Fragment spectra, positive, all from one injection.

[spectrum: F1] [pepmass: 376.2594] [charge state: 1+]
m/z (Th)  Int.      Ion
57.071    1782      C4H9+
59.061    4656      C2H7N2+
77.006    524
81.071    555       C6H9+
88.113    7114      C5H14N+
91.929    428
102.056   482       C4H8NO2+
102.128   455       C6H16N+
118.034   362
209.129   568       C11H17N2O2+ (loss of C10H17NO)
254.287   344
258.097   418
292.203   458       C16H26N3O2+ (loss of C5H8O)
293.185   421
302.188   798       C17H24N3O2+ (loss of C4H10O)
376.261   10000     C21H34N3O3+ (precursor)
Annotation: Tentatively CC(C)(C)C(=O)Nc1cc(NC(=O)C(C)(C)C)cc(NC(=O)C(C)(C)C)c1 (C21H33N3O3, [M+H]+). Class: Benzene and substituted derivatives. A better scan would help confirm this. It comes off at 2.3 min.
Chance of each structure for C21H33N3O3 [M+H]+: CC(C)(C)C(=O)Nc1cc(NC(=O)C(C)(C)C)cc(NC(=O)C(C)(C)C)c1 (0.60); CC(C)(C)C(=O)Nc1cccc(NC(=O)C(C)(C)C)c1NC(=O)C(C)(C)C (0.04); N-[3,5-bis(2-methylbutanoylamino)phenyl]-2-methylbutanamide, CCC(C)C(=O)Nc1cc(NC(=O)C(C)CC)cc(NC(=O)C(C)CC)c1 (0.03); CC(C)CC(=O)Nc1cc(NC(=O)C(C)(C)C)cc(NC(=O)C(C)(C)C)c1 (0.03); something else (0.30)

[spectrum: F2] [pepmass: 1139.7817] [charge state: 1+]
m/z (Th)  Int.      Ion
79.055    4783      C6H7+
81.071    8496      C6H9+
83.086    2988      C6H11+
84.912    2418
88.113    6006
91.055    4023      C7H7+
91.932    5415
93.071    6089      C7H9+
95.086    10000     C7H11+
105.070   3579      C8H9+
107.086   2747      C8H11+
109.102   3662      C8H13+
119.086   4126      C9H11+
121.102   4312      C9H13+
133.101   4072      C10H13+
147.117   3328      C11H15+
161.133   2313      C12H17+
707.477   2351      C37H71O10S+
709.472   3323      C36H69O13+
775.396   2218
801.476   2230      C38H73O15S+
803.436   2195
Annotation: Tentative composition C60H115O17S+. It comes off at 14.2 min.

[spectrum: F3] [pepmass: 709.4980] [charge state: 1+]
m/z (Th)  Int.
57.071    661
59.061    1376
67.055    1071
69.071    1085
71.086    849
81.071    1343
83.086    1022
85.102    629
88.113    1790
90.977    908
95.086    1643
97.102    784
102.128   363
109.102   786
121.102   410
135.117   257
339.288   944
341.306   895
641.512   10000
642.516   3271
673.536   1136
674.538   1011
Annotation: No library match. Formula: undetermined. By mass alone: 109.102 C8H13+, 97.102 C7H13+, 95.086 C7H11+, 88.113 C5H14N+, 85.102 C6H13+, 83.086 C6H11+, 81.071 C6H9+, 71.086 C5H11+, 69.071 C5H9+, 67.055 C5H7+, 59.061 C2H7N2+, 57.071 C4H9+. It comes off at 13.6 min.

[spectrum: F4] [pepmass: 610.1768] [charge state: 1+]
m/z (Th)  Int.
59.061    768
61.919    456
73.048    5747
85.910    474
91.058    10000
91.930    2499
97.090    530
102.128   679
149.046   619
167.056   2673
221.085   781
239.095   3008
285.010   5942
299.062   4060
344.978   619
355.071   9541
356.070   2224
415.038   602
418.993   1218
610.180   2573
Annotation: Reads as siloxane background ion. It comes off at 4.4 min.

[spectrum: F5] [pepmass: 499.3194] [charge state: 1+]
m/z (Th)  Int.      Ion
57.071    7021      C4H9+
58.074    811
59.061    8223
71.086    10000     C5H11+
72.090    980
74.044    598
85.102    5073      C6H13+
87.045    710       C4H7O2+
88.113    2128
90.977    1127
91.933    5083
101.060   3955      C5H9O2+
102.064   707
102.128   889
107.951   730
111.044   3484      C6H7O2+
129.055   4321      C6H9O3+
147.065   2312
226.952   1107
297.242   1063      C18H33O3+
483.438   844
499.318   2556      C29H48KO4+ (precursor)
Annotation: Tentative composition C29H48KO4+. This ion alone may not settle the call. It comes off at 10.9 min.

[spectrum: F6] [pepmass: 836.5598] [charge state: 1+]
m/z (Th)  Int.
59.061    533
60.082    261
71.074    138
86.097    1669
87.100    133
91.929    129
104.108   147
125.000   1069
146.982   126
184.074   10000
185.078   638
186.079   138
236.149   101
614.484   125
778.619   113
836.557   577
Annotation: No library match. Formula: undetermined. By mass alone: 86.097 C5H12N+, 59.061 C2H7N2+. It comes off at 8.5 min.

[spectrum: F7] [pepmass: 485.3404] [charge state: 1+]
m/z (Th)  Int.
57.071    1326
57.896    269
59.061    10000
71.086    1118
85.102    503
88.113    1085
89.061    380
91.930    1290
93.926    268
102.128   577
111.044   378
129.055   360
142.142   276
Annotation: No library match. Ranked ion formulas (unconfirmed): C26H49N2O4S+ 0.33. By mass alone: 102.128 C6H16N+, 88.113 C5H14N+, 85.102 C6H13+, 71.086 C5H11+, 59.061 C2H7N2+, 57.071 C4H9+. It comes off at 10.0 min.

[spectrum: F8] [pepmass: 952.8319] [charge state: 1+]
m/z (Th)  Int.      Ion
67.055    6841      C5H7+
69.071    4458      C5H9+
79.055    4260      C6H7+
81.071    9067      C6H9+
83.086    3677      C6H11+
91.055    4915      C7H7+
93.071    5176      C7H9+
95.086    7817      C7H11+
97.102    2418      C7H13+
105.071   3066      C8H9+
109.102   3643      C8H13+
121.102   3391      C9H13+
131.086   2365      C10H11+
135.117   2305      C10H15+
315.268   2898      C22H35O+
603.536   8315      C39H71O4+
605.550   2305      C39H73O4+
651.535   4778      C43H71O4+
653.552   10000     C43H73O4+
654.553   2295
655.569   2532      C43H75O4+
935.809   3735      C61H107O6+ (loss of NH3)
Annotation: Tentative composition C61H110NO6+. Class: Glycerolipids. It comes off at 16.7 min.

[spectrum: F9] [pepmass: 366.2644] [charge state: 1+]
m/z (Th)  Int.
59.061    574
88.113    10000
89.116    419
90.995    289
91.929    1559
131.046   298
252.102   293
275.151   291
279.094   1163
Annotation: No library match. Formula: undetermined. By mass alone: 88.113 C5H14N+, 59.061 C2H7N2+. It comes off at 8.1 min.

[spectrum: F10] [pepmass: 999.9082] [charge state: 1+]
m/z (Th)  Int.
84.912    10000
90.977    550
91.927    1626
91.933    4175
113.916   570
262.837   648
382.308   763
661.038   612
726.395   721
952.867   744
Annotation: Tentative composition C63H119N2O6+. This ion alone may not settle the call. Much of the strong signal is not assigned to this ion. It comes off at 17.4 min.

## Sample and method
Organism or sample type: Homo sapiens
Acquired on: Q-Exactive
Study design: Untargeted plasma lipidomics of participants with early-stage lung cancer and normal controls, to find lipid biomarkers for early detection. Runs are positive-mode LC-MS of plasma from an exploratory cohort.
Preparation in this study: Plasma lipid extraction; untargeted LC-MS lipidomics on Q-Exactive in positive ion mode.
Material: plasma
Method: positive mode LC-MS, Q-Exactive
Clinical group: normal control
Project: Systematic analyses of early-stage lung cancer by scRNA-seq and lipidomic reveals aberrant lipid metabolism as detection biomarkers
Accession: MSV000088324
